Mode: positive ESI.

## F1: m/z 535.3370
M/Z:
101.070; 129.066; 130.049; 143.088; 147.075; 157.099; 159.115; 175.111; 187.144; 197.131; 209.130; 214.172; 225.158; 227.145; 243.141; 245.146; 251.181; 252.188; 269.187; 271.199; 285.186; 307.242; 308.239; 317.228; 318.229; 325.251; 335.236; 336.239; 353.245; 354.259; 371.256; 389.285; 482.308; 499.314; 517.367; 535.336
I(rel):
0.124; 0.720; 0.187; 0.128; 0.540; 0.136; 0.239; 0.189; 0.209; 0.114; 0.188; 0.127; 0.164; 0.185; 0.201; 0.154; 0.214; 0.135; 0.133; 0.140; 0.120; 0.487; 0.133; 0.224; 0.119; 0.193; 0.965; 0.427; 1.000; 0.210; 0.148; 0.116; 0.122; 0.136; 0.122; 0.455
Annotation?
Best ion formula, uncertain: C29H47N2O7+. RT = 4.3 min

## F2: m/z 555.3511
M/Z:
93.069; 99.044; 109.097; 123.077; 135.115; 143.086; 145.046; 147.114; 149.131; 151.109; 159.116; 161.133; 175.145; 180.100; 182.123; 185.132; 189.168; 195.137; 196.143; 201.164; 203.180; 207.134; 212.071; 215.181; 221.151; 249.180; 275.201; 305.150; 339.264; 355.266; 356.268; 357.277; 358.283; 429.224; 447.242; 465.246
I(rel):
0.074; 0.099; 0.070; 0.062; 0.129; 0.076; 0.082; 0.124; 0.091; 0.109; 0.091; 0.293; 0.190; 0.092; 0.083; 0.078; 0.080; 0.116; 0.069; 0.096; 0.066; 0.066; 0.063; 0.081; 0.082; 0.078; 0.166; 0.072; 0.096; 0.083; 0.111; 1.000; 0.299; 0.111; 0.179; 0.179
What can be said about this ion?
Best ion formula, uncertain: C30H51O9+. Class: Steroids and steroid derivatives. Estimated probability 0.83. RT = 4.8 min.
Possible structures for C30H50O9 [M+H]+ (probability): chenodeoxycholic acid-3-O-glucoside, CC(CCC(=O)O)C1CCC2C3C(O)CC4CC(OC5OC(CO)C(O)C(O)C5O)CCC4(C)C3CCC12C 0.15; other 0.85
Fragment ions: 93.069: C7H9+; 99.044: C5H7O2+; 143.086: C11H11+; 149.131: C11H17+; 159.116: C12H15+; 161.133: C12H17+; 185.132: C14H17+; 195.137: C12H19O2+; 201.164: C15H21+; 275.201: C18H27O2+; 357.277: C24H37O2+ (loss of C6H14O7)

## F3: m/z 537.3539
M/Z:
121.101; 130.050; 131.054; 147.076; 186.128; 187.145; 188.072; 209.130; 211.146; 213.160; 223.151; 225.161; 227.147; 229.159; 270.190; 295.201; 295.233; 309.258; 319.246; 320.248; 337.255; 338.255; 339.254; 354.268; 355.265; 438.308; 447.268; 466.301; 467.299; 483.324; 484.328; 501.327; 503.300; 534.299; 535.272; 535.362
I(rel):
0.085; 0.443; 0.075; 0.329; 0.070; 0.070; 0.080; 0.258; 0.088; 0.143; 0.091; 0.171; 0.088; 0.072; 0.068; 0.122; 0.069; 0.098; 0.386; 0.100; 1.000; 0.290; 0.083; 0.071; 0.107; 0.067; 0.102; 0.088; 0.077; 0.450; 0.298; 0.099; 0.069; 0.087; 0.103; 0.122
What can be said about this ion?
Composition C29H49N2O7+; not identified further. RT = 4.6 min

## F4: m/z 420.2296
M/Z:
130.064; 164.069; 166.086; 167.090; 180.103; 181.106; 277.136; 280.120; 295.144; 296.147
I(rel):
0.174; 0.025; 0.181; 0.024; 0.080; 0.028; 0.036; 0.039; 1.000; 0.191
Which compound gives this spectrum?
Best ion formula, uncertain: C25H30N3O3+. Estimated probability 0.61. RT = 5.0 min.
Fragment ions: 166.086: C9H12NO2+; 295.144: C18H19N2O2+ (loss of C7H11NO)

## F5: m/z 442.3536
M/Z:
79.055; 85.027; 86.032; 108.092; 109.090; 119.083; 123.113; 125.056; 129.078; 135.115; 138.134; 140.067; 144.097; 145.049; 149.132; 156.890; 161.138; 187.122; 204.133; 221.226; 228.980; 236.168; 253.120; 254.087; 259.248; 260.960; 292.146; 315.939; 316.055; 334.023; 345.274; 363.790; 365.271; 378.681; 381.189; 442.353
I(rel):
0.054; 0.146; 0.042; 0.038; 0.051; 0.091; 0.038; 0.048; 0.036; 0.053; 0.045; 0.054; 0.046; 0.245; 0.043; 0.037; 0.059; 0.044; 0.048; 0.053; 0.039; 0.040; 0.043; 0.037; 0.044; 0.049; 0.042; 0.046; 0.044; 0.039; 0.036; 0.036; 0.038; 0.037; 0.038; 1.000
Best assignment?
Best ion formula, uncertain: C25H48NO5+. A better scan would help confirm this. RT = 6.2 min

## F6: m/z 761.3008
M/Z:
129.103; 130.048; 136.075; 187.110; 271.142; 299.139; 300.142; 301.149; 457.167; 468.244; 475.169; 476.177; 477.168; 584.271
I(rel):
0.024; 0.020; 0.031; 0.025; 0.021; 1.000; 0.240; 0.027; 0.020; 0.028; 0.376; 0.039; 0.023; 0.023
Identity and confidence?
Tentatively Bilirubin glucuronide, C=CC1=C(C)C(=Cc2[nH]c(Cc3[nH]c(C=C4NC(=O)C(C)=C4C=C)c(C)c3CCC(=O)O)c(CCC(=O)OC3OC(C(=O)O)C(O)C(O)C3O)c2C)NC1=O or a related isomer (C39H44N4O12, [M+H]+). Class: Tetrapyrroles and derivatives. Estimated probability 0.52. RT = 5.5 min.
Possible structures for C39H44N4O12 [M+H]+ (probability): Bilirubin glucuronide, C=CC1=C(C)C(=Cc2[nH]c(Cc3[nH]c(C=C4NC(=O)C(C)=C4C=C)c(C)c3CCC(=O)O)c(CCC(=O)OC3OC(C(=O)O)C(O)C(O)C3O)c2C)NC1=O 0.23; mono(glucosyluronic acid)bilirubin, C=CC1=C(C)C(=Cc2[nH]c(Cc3[nH]c(C=C4NC(=O)C(C)=C4C=C)c(C)c3CCC(=O)OC3OC(C(=O)O)C(O)C(O)C3O)c(CCC(=O)O)c2C)NC1=O 0.21; C=CC1=C(C)C(=Cc2[nH]c(Cc3[nH]c(C=C4NC(=O)C(C)=C4C=C)c(C)c3CCC(=O)O)c(CCC(=O)OC3C(O)C(O)OC(C(=O)O)C3O)c2C)NC1=O 0.03; C=CC1=C(C)C(=Cc2[nH]c(Cc3[nH]c(C=C4NC(=O)C(C)=C4C=C)c(C)c3CCC(=O)O)c(CCC(=O)OC3C(O)OC(C(=O)O)C(O)C3O)c2C)NC1=O 0.03; other 0.50
Fragment ions: 299.139: C17H19N2O3+; 475.169: C23H27N2O9+

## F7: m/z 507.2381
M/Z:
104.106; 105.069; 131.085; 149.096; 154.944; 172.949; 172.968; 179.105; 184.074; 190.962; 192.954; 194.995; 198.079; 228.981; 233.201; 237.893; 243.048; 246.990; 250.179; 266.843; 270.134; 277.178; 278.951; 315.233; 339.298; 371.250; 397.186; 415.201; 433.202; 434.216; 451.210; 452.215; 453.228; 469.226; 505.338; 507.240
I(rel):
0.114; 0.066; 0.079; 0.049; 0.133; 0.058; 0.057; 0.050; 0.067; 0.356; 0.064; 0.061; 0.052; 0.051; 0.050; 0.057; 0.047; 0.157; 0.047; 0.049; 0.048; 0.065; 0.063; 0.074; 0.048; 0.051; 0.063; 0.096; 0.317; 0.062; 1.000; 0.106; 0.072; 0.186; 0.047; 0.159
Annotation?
Small ions: 131.085 C10H11+, 104.106 C5H14NO+. No confident formula. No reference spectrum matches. RT = 7.0 min

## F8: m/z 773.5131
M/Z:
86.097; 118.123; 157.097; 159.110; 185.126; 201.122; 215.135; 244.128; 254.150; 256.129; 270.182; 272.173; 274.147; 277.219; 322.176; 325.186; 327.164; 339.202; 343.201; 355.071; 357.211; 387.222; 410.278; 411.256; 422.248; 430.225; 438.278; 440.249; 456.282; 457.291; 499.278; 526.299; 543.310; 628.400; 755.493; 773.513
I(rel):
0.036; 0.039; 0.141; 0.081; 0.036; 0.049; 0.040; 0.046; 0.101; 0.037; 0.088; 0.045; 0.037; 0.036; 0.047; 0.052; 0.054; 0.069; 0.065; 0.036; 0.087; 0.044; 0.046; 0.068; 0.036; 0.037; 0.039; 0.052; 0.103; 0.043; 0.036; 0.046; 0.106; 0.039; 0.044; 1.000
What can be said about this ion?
Small ions: 157.097 C7H13N2O2+, 118.123 C6H16NO+, 86.097 C5H12N+. Possible markers: 86.097 (leucine or isoleucine immonium). No confident formula. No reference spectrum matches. RT = 4.2 min

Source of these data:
Species: Mus musculus
MS platform: impact
Study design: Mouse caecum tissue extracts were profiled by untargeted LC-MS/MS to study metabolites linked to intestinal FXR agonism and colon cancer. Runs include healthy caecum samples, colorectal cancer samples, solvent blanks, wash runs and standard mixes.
Method: C18 RP-UHPLC, Bruker Maxis Impact, positive ESI
Extract: methanol-water (1:1)
Health: healthy
Material: caecum tissue
Dataset: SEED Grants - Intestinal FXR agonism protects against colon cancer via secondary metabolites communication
Tags: SEED Grants, Mouse, GNPS, Metabolomics
